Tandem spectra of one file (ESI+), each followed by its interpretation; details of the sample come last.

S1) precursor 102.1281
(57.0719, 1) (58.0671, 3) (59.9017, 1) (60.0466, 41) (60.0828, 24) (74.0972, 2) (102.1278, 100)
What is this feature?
Tentative composition C6H16N+. RT 494 s.

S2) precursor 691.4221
(301.1400, 33)[C16H22NaO4+] (337.2062, 3) (366.2675, 15) (380.2579, 2) (380.2787, 4) (411.9477, 2) (413.2680, 70) (453.3040, 4) (470.3360, 11) (669.4834, 3) (669.5493, 100) (669.6716, 4) (691.4202, 22)[C40H60NaO8+ (precursor)]
Best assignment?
Tentative composition C40H60NaO8+. A better scan would help confirm this. (p = 0.73). RT 495 s.

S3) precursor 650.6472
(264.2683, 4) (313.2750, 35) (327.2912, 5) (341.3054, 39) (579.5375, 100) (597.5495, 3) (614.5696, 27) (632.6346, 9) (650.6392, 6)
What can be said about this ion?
Tentative composition C42H84NO3+. Much of the strong signal is not assigned to this ion. RT 500 s.

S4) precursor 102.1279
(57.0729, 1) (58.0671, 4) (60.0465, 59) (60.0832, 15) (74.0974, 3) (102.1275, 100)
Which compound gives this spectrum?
Tentative composition C6H16N+. RT 504 s.

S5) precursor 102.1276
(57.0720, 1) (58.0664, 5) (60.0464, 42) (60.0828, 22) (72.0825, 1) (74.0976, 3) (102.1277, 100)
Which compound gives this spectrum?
Tentative composition C6H16N+. RT 519 s.

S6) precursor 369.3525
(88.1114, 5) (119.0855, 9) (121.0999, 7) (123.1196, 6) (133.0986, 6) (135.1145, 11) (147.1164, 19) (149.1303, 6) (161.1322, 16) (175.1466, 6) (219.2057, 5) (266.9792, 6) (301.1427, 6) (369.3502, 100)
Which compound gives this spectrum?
The ion is C27H45+. RT 527 s.

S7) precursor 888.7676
(259.2056, 2) (571.4742, 4) (573.4885, 3) (575.5038, 4)[C37H67O4+] (577.5194, 5)[C37H69O4+] (597.4903, 10) (760.6326, 4) (765.5967, 4) (801.6808, 3) (835.7147, 3) (853.7291, 100)[C55H97O6+ loss of H2O + NH3] (888.7657, 42)[C55H102NO7+ (precursor)]
What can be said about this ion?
Likely formula C55H98O7 ([M+NH4]+, ion C55H102NO7+). Likely class: Glycerolipids. (p = 0.97). RT 544 s.

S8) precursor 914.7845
(577.5185, 16)[C37H69O4+] (595.4700, 5) (597.4882, 5)[C39H65O4+] (599.5056, 5)[C39H67O4+] (601.5197, 6)[C39H69O4+] (603.5334, 8)[C39H71O4+] (615.4982, 18)[C39H67O5+] (617.5121, 11)[C39H69O5+] (623.5027, 6) (793.6306, 6) (843.6539, 39) (879.7453, 31)[C57H99O6+ loss of H2O + NH3] (897.7536, 26)[C57H101O7+ loss of NH3] (914.7710, 100)[C57H104NO7+ (precursor)]
What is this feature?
The ion is C57H104NO7+. Likely class: Glycerolipids. (p = 0.99). RT 565 s.

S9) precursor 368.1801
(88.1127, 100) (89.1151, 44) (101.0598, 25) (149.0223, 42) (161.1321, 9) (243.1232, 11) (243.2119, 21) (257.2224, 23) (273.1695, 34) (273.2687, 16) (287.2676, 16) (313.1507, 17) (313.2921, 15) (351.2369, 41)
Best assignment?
Low-mass fragments fit 161.1321 C12H17+, 88.1127 C5H14N+. RT 655 s.

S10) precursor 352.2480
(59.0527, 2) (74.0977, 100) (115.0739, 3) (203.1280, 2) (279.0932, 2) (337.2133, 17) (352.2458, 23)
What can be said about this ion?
The ion is C20H34NO4+. A better scan would help confirm this. RT 663 s.

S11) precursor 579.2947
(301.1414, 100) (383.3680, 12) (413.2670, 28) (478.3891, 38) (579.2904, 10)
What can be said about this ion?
Tentative composition C32H44NaO8+. (p = 0.79). RT 666 s.

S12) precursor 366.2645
(88.1124, 100)[C5H14N+] (121.0284, 6)[C7H5O2+] (149.0232, 33)[C8H5O3+] (366.2649, 14)[C21H36NO4+ (precursor)]
What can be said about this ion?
Tentative composition C21H36NO4+. Likely class: Benzene and substituted derivatives. (p = 0.76). RT 668 s.
Structure candidates for C21H32O4 [M+NH4]+, most likely first: 0.24 2-tridecoxycarbonylbenzoic acid, CCCCCCCCCCCCCOC(=O)c1ccccc1C(=O)O | 0.76 other

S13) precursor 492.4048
(60.0843, 3) (102.1280, 100)[C6H16N+] (149.0240, 4) (313.1456, 3) (478.3896, 62)[C29H52NO4+ loss of CH2] (492.4036, 17)[C30H54NO4+ (precursor)]
Best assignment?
Tentative composition C30H54NO4+. (p = 0.50). RT 676 s.

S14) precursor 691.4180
(273.1673, 7) (301.1404, 36) (369.3526, 12)[C27H45+] (370.3555, 16) (409.2798, 6)[C20H41O8+] (413.2662, 100) (426.3050, 6) (691.4149, 26)[C40H60NaO8+ (precursor)]
Best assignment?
Tentative composition C40H60NaO8+. (p = 0.68). RT 684 s.

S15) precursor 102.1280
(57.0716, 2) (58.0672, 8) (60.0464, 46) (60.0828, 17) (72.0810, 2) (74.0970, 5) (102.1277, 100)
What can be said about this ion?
Likely formula C6H15N ([M+H]+, ion C6H16N+). RT 685 s.

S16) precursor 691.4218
(301.1412, 45) (369.3524, 7)[C27H45+] (370.3562, 9) (383.3304, 6) (413.2667, 100) (464.3698, 4) (691.4167, 27)[C40H60NaO8+ (precursor)]
What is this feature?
Tentative composition C40H60NaO8+. A better scan would help confirm this. (p = 0.76). RT 697 s.

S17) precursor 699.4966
(121.0282, 13)[C7H5O2+] (149.0227, 100)[C8H5O3+] (579.5385, 13) (601.5171, 16)[C37H70NaO4+ loss of H3PO4] (699.4916, 74)[C37H73NaO8P+ (precursor)]
Identity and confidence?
Likely formula C37H73O8P ([M+Na]+, ion C37H73NaO8P+). Likely class: Glycerophospholipids. A better scan would help confirm this. (p = 0.72). RT 699 s.

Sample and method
Method: QTOF positive mode
Run type: pooled QC
Title: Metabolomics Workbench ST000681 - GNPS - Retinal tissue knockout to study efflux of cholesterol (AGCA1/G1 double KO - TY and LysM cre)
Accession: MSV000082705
